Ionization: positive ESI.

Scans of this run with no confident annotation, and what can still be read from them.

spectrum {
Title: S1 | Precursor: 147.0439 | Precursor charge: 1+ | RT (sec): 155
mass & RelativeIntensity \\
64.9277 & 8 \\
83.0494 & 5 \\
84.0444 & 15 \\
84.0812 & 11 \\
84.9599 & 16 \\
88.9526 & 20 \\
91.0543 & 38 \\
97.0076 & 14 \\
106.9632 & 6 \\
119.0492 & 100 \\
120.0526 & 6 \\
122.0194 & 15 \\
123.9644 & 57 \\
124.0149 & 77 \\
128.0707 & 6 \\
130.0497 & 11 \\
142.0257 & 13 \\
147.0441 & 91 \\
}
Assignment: Precursor loses CO to 119.0492. Low-mass fragments fit 91.0543 C7H7+, 84.0812 C5H10N+, 84.0444 C4H6NO+. Often a marker: 91.0543 (benzyl or tropylium); isomers are possible.

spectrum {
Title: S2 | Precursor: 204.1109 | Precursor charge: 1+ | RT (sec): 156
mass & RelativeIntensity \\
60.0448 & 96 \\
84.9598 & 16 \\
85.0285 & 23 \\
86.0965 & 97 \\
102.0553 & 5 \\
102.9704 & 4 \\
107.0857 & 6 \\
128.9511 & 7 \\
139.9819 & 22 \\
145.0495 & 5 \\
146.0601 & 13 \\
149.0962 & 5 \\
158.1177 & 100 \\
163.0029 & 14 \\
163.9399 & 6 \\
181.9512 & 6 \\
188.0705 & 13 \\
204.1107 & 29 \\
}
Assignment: Best ion formula, uncertain: C9H15N3NaO+. This ion alone may not settle the call.

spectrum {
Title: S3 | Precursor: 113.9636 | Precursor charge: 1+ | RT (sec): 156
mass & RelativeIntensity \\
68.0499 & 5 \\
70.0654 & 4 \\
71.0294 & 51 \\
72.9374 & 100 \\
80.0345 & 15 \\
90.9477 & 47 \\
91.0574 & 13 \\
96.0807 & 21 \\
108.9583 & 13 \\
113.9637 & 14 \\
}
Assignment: Likely iron adduct ion: FeC2H4NO+.
